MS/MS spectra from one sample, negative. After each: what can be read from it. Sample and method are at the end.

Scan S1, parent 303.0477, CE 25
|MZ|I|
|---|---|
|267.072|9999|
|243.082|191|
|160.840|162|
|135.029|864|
Neutral losses: HCl to 267.072. Likely Inosine, O=c1nc[nH]c2c1ncn2C1OC(CO)C(O)C1O (C10H12N4O5, [M+Cl]-). Likely class: Purine nucleosides. RT 58 s.
Possible structures for C10H12N4O5 [M+Cl]- (probability): Inosine, O=c1nc[nH]c2c1ncn2C1OC(CO)C(O)C1O (0.74); Allopurinol riboside, OCC1OC(n2ncc3c(O)ncnc32)C(O)C1O (0.12); not listed (0.14)

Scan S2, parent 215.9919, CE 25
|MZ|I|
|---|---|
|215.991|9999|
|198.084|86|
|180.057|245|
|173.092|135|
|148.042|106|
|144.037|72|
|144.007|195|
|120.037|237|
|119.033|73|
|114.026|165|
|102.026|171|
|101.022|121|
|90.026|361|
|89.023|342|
Likely inorganic or metal-containing ion. This scan alone may not settle the call. The spectrum may be mixed. RT 59 s.

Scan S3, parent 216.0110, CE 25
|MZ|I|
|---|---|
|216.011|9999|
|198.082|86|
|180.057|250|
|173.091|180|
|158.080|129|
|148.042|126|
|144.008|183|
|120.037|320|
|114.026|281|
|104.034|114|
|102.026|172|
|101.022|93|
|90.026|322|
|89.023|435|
Formula: undetermined. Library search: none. The spectrum may be mixed. RT 60 s.

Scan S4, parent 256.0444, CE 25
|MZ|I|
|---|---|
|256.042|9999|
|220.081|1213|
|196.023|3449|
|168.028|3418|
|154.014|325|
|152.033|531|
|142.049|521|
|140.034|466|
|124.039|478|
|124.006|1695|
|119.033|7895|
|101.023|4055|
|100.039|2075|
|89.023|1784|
Neutral losses: C2H4O2 to 196.023. Formula: undetermined. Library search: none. The spectrum may be mixed. RT 60 s.

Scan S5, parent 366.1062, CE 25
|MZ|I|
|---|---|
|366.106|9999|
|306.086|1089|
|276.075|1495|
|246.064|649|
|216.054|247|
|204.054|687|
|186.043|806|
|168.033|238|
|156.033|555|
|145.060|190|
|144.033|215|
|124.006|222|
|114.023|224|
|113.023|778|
Neutral losses: C2H4O2 to 306.086, C6H10O5 to 204.054, C6H12O6 to 186.043. Formula: undetermined. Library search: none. RT 61 s.

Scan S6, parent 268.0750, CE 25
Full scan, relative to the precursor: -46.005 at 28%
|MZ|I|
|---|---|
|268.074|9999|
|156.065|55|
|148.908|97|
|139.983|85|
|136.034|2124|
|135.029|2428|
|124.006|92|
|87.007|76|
Neutral losses: C5H8O4 to 136.034. The ion is C10H11N4O5-. The selected precursor is its M+1 isotope peak. RT 61 s.

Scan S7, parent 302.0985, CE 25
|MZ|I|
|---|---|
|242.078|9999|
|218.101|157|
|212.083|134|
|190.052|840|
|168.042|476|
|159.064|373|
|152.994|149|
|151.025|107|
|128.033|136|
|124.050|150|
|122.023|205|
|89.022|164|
Neutral losses: C2H4O2 to 242.078. Likely Glycero-3-phosphocholine, C[N+](C)(C)CCOP(=O)([O-])OCC(O)CO (C8H20NO6P, [M+HCOO]-). RT 61 s.
Possible structures for C8H20NO6P [M+HCOO]- (probability): Glycero-3-phosphocholine, C[N+](C)(C)CCOP(=O)([O-])OCC(O)CO (0.73); not listed (0.27)

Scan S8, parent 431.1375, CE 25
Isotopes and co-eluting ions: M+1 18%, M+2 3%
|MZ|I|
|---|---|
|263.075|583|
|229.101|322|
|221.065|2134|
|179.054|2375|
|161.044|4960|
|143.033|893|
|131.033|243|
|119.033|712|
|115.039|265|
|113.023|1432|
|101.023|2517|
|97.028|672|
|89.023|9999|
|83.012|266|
Tentative composition C15H27O14-. Some main peaks are unassigned, so the spectrum may be mixed. RT 62 s.

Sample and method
Organism or sample type: Mus musculus
MS platform: Thermo Q Exactive Plus Orbitrap
Preparation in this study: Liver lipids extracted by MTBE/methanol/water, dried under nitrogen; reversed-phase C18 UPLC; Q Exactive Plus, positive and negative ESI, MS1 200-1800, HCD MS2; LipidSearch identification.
Sample: time: 16 weeks; treatment: normal diet; method: negative mode, reversed phase C18; material: liver; genotype: wild type
Dataset: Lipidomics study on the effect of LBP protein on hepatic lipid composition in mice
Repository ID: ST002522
